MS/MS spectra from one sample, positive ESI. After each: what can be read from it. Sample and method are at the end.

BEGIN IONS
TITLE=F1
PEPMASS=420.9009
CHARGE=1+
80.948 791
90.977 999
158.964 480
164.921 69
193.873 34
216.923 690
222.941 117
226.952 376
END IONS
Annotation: Likely inorganic or metal-containing ion. Confidence 0.80. It comes off at 0.6 min.

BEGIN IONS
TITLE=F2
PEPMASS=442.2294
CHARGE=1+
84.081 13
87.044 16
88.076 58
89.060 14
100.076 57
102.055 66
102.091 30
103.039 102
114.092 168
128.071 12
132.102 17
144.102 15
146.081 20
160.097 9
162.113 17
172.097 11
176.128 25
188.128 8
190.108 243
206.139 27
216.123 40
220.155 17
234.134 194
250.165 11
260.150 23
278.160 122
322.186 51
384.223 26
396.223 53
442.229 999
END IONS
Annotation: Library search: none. Tentative formulas, best first: C18H36NO11+ (100% of fragment height). If C18H36NO11+: fragments: 396.223 C17H34NO9+, 384.223 C16H34NO9+, 322.186 C14H28NO7+, 278.160 C12H24NO6+, 260.150 C12H22NO5+, 250.165 C11H24NO5+, 234.134 C10H20NO5+, 220.155 C10H22NO4+, 216.123 C10H18NO4+, 206.139 C9H20NO4+, 190.108 C8H16NO4+, 176.128 C8H18NO3+, 172.097 C8H14NO3+, 162.113 C7H16NO3+, 103.039 C4H7O3+, 89.060 C4H9O2+, 87.044 C4H7O2+. Neutral losses: CH2O2 to 396.223. It comes off at 0.7 min.

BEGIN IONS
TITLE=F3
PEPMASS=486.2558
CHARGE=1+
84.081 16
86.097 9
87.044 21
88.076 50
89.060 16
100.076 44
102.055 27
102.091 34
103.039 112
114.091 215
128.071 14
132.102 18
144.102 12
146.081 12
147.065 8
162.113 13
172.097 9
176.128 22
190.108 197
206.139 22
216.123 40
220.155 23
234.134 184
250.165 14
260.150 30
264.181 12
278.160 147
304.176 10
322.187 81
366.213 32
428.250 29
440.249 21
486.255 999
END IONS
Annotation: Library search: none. Tentative formulas, best first: C20H40NO12+ (100% of fragment height). If C20H40NO12+: peaks explained: 440.249 C19H38NO10+, 428.250 C18H38NO10+, 366.213 C16H32NO8+, 322.187 C14H28NO7+, 304.176 C14H26NO6+, 278.160 C12H24NO6+, 264.181 C12H26NO5+, 260.150 C12H22NO5+, 250.165 C11H24NO5+, 234.134 C10H20NO5+, 220.155 C10H22NO4+, 216.123 C10H18NO4+, 206.139 C9H20NO4+, 190.108 C8H16NO4+, 176.128 C8H18NO3+, 172.097 C8H14NO3+, 162.113 C7H16NO3+, 103.039 C4H7O3+, 89.060 C4H9O2+, 87.044 C4H7O2+. It comes off at 0.7 min.

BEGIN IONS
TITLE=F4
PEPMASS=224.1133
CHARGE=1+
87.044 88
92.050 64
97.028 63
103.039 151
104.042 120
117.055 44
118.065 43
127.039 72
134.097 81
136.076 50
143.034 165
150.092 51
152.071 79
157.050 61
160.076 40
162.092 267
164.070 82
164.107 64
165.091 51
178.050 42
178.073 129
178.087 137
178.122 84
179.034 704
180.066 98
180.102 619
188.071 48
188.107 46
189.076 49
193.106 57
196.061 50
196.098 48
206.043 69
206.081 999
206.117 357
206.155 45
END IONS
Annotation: Ion formula probably C8H18NO6+. This spectrum alone may not be enough to confirm it. It comes off at 1.2 min.

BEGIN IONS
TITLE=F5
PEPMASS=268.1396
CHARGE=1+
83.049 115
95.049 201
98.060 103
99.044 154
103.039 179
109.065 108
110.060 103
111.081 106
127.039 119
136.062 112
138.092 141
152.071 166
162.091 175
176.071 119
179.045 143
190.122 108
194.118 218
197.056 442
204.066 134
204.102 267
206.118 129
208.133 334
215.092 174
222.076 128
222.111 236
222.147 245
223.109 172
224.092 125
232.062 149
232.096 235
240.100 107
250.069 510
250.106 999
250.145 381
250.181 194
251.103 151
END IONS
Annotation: Composition C10H22NO7+; not identified further. This ion alone may not settle the call. It comes off at 1.2 min.

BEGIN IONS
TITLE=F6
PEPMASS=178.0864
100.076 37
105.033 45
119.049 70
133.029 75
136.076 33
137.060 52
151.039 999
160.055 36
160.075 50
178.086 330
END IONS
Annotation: Ion formula probably C10H12NO2+. It comes off at 1.7 min.

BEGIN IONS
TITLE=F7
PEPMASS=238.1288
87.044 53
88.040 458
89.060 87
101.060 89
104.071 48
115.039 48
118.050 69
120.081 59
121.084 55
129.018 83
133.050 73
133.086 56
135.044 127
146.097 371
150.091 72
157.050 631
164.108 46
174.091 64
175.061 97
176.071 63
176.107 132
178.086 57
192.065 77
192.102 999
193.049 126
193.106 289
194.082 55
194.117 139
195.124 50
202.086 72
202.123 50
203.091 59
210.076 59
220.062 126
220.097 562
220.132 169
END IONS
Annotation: Composition C9H20NO6+; not identified further. A better scan would help confirm this. It comes off at 2.1 min.

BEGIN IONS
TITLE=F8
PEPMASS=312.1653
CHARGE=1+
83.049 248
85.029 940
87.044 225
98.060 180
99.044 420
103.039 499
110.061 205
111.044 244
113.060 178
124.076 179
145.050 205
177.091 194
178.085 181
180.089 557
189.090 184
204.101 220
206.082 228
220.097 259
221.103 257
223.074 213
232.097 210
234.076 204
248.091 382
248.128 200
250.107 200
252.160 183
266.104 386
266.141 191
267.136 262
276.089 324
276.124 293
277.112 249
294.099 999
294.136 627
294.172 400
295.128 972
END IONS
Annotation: Ion formula probably C12H26NO8+. A better scan would help confirm this. It comes off at 2.2 min.

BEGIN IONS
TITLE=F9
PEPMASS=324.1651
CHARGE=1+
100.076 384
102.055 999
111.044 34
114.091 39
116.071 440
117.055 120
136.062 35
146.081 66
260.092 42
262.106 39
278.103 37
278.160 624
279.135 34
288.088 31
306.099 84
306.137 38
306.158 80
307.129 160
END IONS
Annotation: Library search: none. Tentative formulas, best first: C13H26NO8+ (61% of fragment height). If right, neutral C13H25NO8, [M+H]+. If C13H26NO8+: fragment formulas: 278.160 C12H24NO6+, 146.081 C6H12NO3+, 117.055 C5H9O3+, 116.071 C5H10NO2+, 102.055 C4H8NO2+, 100.076 C5H10NO+. Neutral losses: CH2O2 to 278.160. It comes off at 2.5 min.

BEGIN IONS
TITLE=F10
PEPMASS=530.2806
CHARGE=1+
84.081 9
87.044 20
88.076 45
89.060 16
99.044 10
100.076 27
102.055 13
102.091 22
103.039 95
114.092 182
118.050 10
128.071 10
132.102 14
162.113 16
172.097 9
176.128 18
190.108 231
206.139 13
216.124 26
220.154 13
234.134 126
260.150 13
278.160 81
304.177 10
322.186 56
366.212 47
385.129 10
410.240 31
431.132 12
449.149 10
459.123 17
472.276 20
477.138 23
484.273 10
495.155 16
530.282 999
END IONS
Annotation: Ion C22H44NO13+, likely [M+H]+ of C22H43NO13; structure open. Class: Carboxylic acids and derivatives. Confidence 0.84. It comes off at 3.4 min.
Annotated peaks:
  530.282 C22H44NO13+ (precursor)
  472.276 C20H42NO11+ (C2H2O2 lost)
  410.240 C18H36NO9+
  366.212 C16H32NO8+
  322.186 C14H28NO7+
  304.177 C14H26NO6+
  278.160 C12H24NO6+
  260.150 C12H22NO5+
  234.134 C10H20NO5+
  220.154 C10H22NO4+
  216.124 C10H18NO4+
  206.139 C9H20NO4+
  190.108 C8H16NO4+
  176.128 C8H18NO3+
  162.113 C7H16NO3+
  132.102 C6H14NO2+
  128.071 C6H10NO2+
  118.050 C4H8NO3+
  114.092 C6H12NO+
  103.039 C4H7O3+
  102.091 C5H12NO+
  102.055 C4H8NO2+
  100.076 C5H10NO+
  99.044 C5H7O2+
  89.060 C4H9O2+
  88.076 C4H10NO+
  87.044 C4H7O2+
  84.081 C5H10N+

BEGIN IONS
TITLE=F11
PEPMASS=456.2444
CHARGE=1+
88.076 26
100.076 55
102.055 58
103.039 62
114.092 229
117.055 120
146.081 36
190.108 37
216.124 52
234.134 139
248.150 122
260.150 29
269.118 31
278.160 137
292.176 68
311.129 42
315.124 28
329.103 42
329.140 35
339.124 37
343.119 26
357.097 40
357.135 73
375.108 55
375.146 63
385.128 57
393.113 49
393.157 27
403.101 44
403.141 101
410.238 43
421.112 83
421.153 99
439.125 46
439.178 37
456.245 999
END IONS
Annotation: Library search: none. Tentative formulas, best first: C19H38NO11+ (55% of fragment height). If C19H38NO11+: fragment formulas: 410.238 C18H36NO9+, 292.176 C13H26NO6+, 278.160 C12H24NO6+, 260.150 C12H22NO5+, 248.150 C11H22NO5+, 234.134 C10H20NO5+, 216.124 C10H18NO4+, 190.108 C8H16NO4+, 117.055 C5H9O3+, 103.039 C4H7O3+. Neutral losses: CH2O2 to 410.238. It comes off at 3.6 min.

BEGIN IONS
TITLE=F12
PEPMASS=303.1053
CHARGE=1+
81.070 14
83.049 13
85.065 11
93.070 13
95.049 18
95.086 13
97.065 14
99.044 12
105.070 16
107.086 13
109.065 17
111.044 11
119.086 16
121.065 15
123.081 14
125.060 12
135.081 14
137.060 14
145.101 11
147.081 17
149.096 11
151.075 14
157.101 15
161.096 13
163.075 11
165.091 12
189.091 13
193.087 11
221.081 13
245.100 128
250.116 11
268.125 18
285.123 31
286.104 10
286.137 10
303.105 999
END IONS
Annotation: Ion formula probably C11H20NaO8+. Confidence 0.75. It comes off at 3.6 min.
Annotated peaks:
  303.105 C11H20NaO8+ (precursor)
  245.100 C9H18NaO6+ (C2H2O2 lost)
  165.091 C10H13O2+
  163.075 C10H11O2+
  161.096 C11H13O+
  151.075 C9H11O2+
  149.096 C10H13O+
  147.081 C10H11O+
  137.060 C8H9O2+
  135.081 C9H11O+
  125.060 C7H9O2+
  123.081 C8H11O+
  121.065 C8H9O+
  119.086 C9H11+
  111.044 C6H7O2+
  109.065 C7H9O+
  107.086 C8H11+
  105.070 C8H9+
  99.044 C5H7O2+
  97.065 C6H9O+
  95.086 C7H11+
  95.049 C6H7O+
  93.070 C7H9+
  85.065 C5H9O+
  83.049 C5H7O+
  81.070 C6H9+

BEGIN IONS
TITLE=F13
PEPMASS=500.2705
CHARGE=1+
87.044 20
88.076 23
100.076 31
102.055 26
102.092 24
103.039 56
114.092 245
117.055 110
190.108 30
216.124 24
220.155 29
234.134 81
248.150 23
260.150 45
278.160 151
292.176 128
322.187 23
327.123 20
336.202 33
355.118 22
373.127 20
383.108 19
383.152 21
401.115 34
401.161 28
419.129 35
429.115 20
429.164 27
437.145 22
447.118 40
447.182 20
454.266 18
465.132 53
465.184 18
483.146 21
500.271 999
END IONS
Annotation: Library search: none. Tentative formulas, best first: C21H42NO12+ (75% of fragment height). If C21H42NO12+: assigned ions: 454.266 C20H40NO10+, 336.202 C15H30NO7+, 322.187 C14H28NO7+, 292.176 C13H26NO6+, 278.160 C12H24NO6+, 260.150 C12H22NO5+, 248.150 C11H22NO5+, 234.134 C10H20NO5+, 220.155 C10H22NO4+, 216.124 C10H18NO4+, 190.108 C8H16NO4+, 117.055 C5H9O3+, 103.039 C4H7O3+, 87.044 C4H7O2+. It comes off at 3.9 min.

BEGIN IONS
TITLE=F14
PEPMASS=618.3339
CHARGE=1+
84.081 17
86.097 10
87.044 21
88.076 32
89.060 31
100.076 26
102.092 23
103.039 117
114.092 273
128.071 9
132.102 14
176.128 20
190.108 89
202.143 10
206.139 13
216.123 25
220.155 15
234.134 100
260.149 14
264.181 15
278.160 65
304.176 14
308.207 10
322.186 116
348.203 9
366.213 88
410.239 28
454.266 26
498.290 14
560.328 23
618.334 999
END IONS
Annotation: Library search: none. Tentative formulas, best first: C26H52NO15+ (100% of fragment height). If C26H52NO15+: fragments: 560.328 C24H50NO13+, 498.290 C22H44NO11+, 454.266 C20H40NO10+, 410.239 C18H36NO9+, 366.213 C16H32NO8+, 322.186 C14H28NO7+, 304.176 C14H26NO6+, 278.160 C12H24NO6+, 264.181 C12H26NO5+, 260.149 C12H22NO5+, 234.134 C10H20NO5+, 220.155 C10H22NO4+, 216.123 C10H18NO4+, 206.139 C9H20NO4+, 190.108 C8H16NO4+, 176.128 C8H18NO3+, 103.039 C4H7O3+, 89.060 C4H9O2+, 87.044 C4H7O2+. It comes off at 3.9 min.

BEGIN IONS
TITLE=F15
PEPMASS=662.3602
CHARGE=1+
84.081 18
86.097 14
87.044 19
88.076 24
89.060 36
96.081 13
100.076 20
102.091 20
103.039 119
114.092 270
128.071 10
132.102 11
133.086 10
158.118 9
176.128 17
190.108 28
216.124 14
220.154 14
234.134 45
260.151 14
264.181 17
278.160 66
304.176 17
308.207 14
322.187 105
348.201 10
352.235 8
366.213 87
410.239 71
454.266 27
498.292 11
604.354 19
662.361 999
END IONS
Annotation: Ion C28H56NO16+, likely [2M+NH4]+ of C14H26O8; structure open. This ion alone may not settle the call. Confidence 0.71. It comes off at 4.1 min.
Annotated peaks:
  662.361 C28H56NO16+ (precursor)
  604.354 C26H54NO14+ (C2H2O2 lost)
  454.266 C20H40NO10+
  410.239 C18H36NO9+
  366.213 C16H32NO8+
  322.187 C14H28NO7+
  308.207 C14H30NO6+
  304.176 C14H26NO6+
  278.160 C12H24NO6+
  264.181 C12H26NO5+
  260.151 C12H22NO5+
  234.134 C10H20NO5+
  220.154 C10H22NO4+
  216.124 C10H18NO4+
  190.108 C8H16NO4+
  176.128 C8H18NO3+
  132.102 C6H14NO2+
  114.092 C6H12NO+
  103.039 C4H7O3+
  102.091 C5H12NO+
  100.076 C5H10NO+
  96.081 C6H10N+
  89.060 C4H9O2+
  88.076 C4H10NO+
  87.044 C4H7O2+
  86.097 C5H12N+
  84.081 C5H10N+

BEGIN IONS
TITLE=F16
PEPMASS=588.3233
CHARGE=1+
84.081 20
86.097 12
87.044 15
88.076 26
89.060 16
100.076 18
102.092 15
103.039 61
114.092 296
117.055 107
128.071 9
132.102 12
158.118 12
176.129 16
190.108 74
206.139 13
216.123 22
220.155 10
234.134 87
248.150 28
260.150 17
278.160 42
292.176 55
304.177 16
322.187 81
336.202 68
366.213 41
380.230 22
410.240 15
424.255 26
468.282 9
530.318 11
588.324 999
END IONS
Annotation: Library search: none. Tentative formulas, best first: C25H50NO14+ (100% of fragment height). If C25H50NO14+: main product ions: 424.255 C19H38NO9+, 410.240 C18H36NO9+, 380.230 C17H34NO8+, 366.213 C16H32NO8+, 336.202 C15H30NO7+, 322.187 C14H28NO7+, 292.176 C13H26NO6+, 278.160 C12H24NO6+, 260.150 C12H22NO5+, 248.150 C11H22NO5+, 234.134 C10H20NO5+, 216.123 C10H18NO4+, 206.139 C9H20NO4+, 190.108 C8H16NO4+, 176.129 C8H18NO3+, 158.118 C8H16NO2+, 117.055 C5H9O3+, 103.039 C4H7O3+, 89.060 C4H9O2+, 87.044 C4H7O2+. It comes off at 4.2 min.

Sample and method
Source given for the study: environmental samples
Acquired on: Q Exactive
Study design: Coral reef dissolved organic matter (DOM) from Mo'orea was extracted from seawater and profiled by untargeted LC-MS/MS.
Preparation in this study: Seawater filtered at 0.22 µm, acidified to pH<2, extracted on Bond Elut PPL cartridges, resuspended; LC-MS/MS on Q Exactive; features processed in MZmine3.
Setting: coral reef, Mo'orea
Material: seawater DOM (PPL extract)
Method: Q Exactive LC-MS/MS, PPL extract
Title: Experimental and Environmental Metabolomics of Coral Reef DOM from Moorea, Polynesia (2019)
